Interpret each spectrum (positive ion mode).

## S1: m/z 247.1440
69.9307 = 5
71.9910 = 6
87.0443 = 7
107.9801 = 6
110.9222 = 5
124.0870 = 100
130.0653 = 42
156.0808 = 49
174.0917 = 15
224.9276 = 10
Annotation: Ion formula C14H19N2O2+; adduct and structure open. A better scan would help confirm this. Confidence 0.98. Retention time: 187 s.
Peaks:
- m/z 174.0917 C11H12NO+ loss of C3H7NO
- m/z 156.0808 C11H10N+ loss of C3H9NO2
- m/z 130.0653 C9H8N+
- m/z 87.0443 C4H7O2+

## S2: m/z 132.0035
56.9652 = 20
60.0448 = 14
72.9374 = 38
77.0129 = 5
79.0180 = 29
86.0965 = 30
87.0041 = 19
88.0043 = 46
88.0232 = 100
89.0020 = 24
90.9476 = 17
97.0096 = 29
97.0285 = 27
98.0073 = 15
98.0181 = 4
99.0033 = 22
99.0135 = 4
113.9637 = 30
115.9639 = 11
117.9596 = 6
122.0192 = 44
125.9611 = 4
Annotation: No confident match or formula. Retention time: 188 s.

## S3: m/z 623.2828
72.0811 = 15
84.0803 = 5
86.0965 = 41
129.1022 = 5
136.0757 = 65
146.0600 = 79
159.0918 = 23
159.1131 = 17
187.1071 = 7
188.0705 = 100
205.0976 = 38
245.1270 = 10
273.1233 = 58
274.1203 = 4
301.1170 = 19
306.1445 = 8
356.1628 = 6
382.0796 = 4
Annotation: Tentative composition C31H39N6O8+. Confidence 0.76. Retention time: 189 s.
Peaks:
- m/z 306.1445 C15H20N3O4+
- m/z 273.1233 C15H17N2O3+
- m/z 205.0976 C11H13N2O2+
- m/z 188.0705 C11H10NO2+
- m/z 187.1071 C8H15N2O3+
- m/z 159.1131 C7H15N2O2+
- m/z 159.0918 C10H11N2+
- m/z 146.0600 C9H8NO+
- m/z 136.0757 C8H10NO+
- m/z 129.1022 C6H13N2O+
- m/z 86.0965 C5H12N+
- m/z 84.0803 C5H10N+
- m/z 72.0811 C4H10N+

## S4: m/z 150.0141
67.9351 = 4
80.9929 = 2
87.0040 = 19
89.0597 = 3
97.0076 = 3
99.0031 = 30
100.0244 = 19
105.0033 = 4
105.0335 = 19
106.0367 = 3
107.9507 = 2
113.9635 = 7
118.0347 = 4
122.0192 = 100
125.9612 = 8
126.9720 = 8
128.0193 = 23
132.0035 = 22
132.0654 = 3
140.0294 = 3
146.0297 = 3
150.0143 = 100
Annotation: Losses from the precursor: H2O to 132.0035, CO to 122.0192. Retention time: 190 s.

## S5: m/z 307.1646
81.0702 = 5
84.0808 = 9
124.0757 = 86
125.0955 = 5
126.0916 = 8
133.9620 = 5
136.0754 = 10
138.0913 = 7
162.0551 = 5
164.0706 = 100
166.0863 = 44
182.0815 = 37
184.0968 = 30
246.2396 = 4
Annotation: Tentative composition C16H23N2O4+. A better scan would help confirm this. Confidence 0.68. Retention time: 190 s.
Peaks:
- m/z 184.0968 C9H14NO3+
- m/z 182.0815 C9H12NO3+
- m/z 166.0863 C9H12NO2+
- m/z 164.0706 C9H10NO2+
- m/z 162.0551 C9H8NO2+
- m/z 138.0913 C8H12NO+
- m/z 136.0754 C8H10NO+
- m/z 126.0916 C7H12NO+
- m/z 125.0955 C8H13O+
- m/z 124.0757 C7H10NO+
- m/z 84.0808 C5H10N+
- m/z 81.0702 C6H9+

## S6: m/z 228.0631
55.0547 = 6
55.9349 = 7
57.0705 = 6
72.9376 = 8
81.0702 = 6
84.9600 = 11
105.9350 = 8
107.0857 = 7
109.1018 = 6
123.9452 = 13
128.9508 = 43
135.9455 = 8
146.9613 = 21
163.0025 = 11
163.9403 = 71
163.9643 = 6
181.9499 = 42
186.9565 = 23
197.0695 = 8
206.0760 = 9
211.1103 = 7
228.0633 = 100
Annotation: Likely inorganic or metal-containing ion. Confidence 0.80. Retention time: 191 s.

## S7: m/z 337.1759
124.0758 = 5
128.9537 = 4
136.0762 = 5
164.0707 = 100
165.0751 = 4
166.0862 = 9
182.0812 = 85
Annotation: Tentative composition C17H25N2O5+. This ion alone may not settle the call. Confidence 0.87. Retention time: 192 s.
Peaks:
- m/z 182.0812 C9H12NO3+
- m/z 166.0862 C9H12NO2+
- m/z 164.0707 C9H10NO2+
- m/z 136.0762 C8H10NO+
- m/z 124.0758 C7H10NO+

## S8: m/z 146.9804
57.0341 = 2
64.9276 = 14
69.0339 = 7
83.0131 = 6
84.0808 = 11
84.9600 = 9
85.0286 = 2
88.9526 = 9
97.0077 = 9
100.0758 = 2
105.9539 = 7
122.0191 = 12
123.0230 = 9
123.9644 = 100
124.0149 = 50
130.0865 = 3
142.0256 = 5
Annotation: Not annotated. Retention time: 193 s.

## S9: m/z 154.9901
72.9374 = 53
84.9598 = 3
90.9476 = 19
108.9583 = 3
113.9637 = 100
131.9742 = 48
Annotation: Likely inorganic or metal-containing ion. Confidence 0.80. Retention time: 194 s.

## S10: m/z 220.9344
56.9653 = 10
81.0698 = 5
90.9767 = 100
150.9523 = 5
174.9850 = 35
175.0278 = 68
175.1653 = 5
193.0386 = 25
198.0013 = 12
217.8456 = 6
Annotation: Likely inorganic or metal-containing ion. A better scan would help confirm this. Confidence 0.78. Retention time: 194 s.

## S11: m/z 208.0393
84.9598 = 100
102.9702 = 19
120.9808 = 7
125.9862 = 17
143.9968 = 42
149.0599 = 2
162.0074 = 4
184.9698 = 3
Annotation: Likely calcium adduct ion: CaC7H10N3O2+. Confidence 0.80. Retention time: 194 s.

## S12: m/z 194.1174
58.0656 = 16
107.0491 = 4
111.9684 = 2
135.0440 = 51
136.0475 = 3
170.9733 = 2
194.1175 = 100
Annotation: Tentatively (4-carboxyphenyl)methyl-trimethylazanium, C[N+](C)(C)Cc1ccc(C(=O)O)cc1 (C11H16NO2, [M]+). Confidence 0.58. Retention time: 197 s.
Candidates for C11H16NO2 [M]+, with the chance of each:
- (4-carboxyphenyl)methyl-trimethylazanium, C[N+](C)(C)Cc1ccc(C(=O)O)cc1: 0.58
- (3-carboxyphenyl)methyl-trimethylazanium, C[N+](C)(C)Cc1cccc(C(=O)O)c1: 0.06
- something else: 0.36
Peaks:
- m/z 194.1175 C11H16NO2+ (precursor)
- m/z 135.0440 C8H7O2+ loss of C3H9N
- m/z 107.0491 C7H7O+ loss of C4H9NO
- m/z 58.0656 C3H8N+

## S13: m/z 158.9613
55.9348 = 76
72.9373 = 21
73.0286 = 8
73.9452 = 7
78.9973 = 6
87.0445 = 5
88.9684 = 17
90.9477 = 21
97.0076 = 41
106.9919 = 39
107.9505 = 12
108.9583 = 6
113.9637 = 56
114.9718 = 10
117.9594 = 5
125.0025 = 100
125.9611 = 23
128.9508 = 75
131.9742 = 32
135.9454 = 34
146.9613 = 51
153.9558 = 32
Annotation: Likely inorganic or metal-containing ion. Confidence 0.80. Retention time: 197 s.

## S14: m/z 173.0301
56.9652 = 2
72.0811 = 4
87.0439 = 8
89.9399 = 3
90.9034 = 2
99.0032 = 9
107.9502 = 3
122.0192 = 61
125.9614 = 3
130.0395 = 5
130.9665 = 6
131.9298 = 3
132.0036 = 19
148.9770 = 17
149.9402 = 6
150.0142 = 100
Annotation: Likely inorganic or metal-containing ion. A better scan would help confirm this. Confidence 0.78. Retention time: 198 s.

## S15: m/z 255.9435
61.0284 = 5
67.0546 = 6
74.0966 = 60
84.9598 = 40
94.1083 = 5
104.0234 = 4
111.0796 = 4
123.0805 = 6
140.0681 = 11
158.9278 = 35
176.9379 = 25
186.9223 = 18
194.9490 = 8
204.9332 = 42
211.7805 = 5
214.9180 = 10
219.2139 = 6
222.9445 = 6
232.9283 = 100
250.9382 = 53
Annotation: Likely inorganic or metal-containing ion. Confidence 0.80. Retention time: 198 s.

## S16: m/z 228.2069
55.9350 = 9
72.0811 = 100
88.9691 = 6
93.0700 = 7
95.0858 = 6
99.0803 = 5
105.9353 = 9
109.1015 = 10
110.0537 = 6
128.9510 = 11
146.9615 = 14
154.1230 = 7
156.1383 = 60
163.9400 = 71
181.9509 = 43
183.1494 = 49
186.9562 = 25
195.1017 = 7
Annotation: Tentative composition C12H26N3O+. A better scan would help confirm this. Confidence 0.90. Retention time: 199 s.
Peaks:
- m/z 183.1494 C10H19N2O+ loss of C2H7N
- m/z 156.1383 C9H18NO+ loss of C3H8N2
- m/z 154.1230 C9H16NO+ loss of C3H10N2
- m/z 109.1015 C8H13+
- m/z 99.0803 C6H11O+
- m/z 95.0858 C7H11+
- m/z 93.0700 C7H9+
- m/z 72.0811 C4H10N+

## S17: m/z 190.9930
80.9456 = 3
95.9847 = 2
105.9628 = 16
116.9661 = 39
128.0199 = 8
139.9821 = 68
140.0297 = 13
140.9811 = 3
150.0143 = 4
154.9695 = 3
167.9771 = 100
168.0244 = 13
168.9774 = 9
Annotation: Likely inorganic or metal-containing ion. Confidence 0.80. Retention time: 200 s.

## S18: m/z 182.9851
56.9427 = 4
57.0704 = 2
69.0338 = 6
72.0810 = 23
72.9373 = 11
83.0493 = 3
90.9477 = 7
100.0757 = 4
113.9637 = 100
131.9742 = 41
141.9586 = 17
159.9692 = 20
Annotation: Likely iron adduct ion: FeC5H7N2O2+. Confidence 0.82. Retention time: 200 s.

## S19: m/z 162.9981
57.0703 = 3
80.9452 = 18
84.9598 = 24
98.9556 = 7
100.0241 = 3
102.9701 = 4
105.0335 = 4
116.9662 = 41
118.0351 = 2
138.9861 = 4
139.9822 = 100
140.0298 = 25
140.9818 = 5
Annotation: Likely inorganic or metal-containing ion. Confidence 0.80. Retention time: 201 s.

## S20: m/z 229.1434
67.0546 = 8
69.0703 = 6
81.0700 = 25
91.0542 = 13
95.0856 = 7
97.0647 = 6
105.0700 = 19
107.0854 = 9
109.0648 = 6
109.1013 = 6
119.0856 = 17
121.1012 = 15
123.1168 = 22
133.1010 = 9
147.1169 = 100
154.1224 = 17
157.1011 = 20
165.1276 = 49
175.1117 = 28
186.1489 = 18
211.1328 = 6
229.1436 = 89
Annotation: Likely the lipid FA 12:2;O2 (C12H20O4, [M+H]+). Confidence 0.76. Retention time: 201 s.
Peaks:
- m/z 229.1436 C12H21O4+ (precursor)
- m/z 211.1328 C12H19O3+ loss of H2O
- m/z 175.1117 C12H15O+ loss of 3 H2O
- m/z 165.1276 C11H17O+ loss of CH2O2 + H2O
- m/z 157.1011 C12H13+ loss of H8O4
- m/z 147.1169 C11H15+ loss of CH6O4
- m/z 133.1010 C10H13+ loss of C2H8O4
- m/z 123.1168 C9H15+
- m/z 121.1012 C9H13+
- m/z 119.0856 C9H11+
- m/z 109.1013 C8H13+
- m/z 109.0648 C7H9O+
- m/z 107.0854 C8H11+
- m/z 105.0700 C8H9+
- m/z 97.0647 C6H9O+
- m/z 95.0856 C7H11+
- m/z 91.0542 C7H7+
- m/z 81.0700 C6H9+
- m/z 69.0703 C5H9+
- m/z 67.0546 C5H7+

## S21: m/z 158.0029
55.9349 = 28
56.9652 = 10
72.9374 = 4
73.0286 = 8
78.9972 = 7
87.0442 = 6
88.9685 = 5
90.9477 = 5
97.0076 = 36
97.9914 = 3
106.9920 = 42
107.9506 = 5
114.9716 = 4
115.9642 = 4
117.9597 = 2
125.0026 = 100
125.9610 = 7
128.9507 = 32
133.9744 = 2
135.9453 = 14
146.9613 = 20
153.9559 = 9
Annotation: Unknown. Retention time: 203 s.

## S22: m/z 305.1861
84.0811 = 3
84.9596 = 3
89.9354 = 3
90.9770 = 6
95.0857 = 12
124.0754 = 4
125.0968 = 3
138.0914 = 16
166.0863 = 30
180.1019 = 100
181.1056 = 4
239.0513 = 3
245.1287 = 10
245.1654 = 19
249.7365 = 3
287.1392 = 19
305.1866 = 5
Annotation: Tentative composition C17H25N2O3+. Confidence 0.61. Retention time: 204 s.
Peaks:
- m/z 305.1866 C17H25N2O3+ (precursor)
- m/z 245.1654 C15H21N2O+ loss of C2H4O2
- m/z 245.1287 C14H17N2O2+ loss of C3H8O
- m/z 180.1019 C10H14NO2+
- m/z 166.0863 C9H12NO2+
- m/z 138.0914 C8H12NO+
- m/z 95.0857 C7H11+

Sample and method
Species: Mus musculus
Mass spectrometer: Q Exactive
Preparation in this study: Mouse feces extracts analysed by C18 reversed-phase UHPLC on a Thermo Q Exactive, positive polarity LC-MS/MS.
Run details: genotype: Fpr1 knockout; medium: normal chow diet; material: feces
Data set: SEED - Fpr1
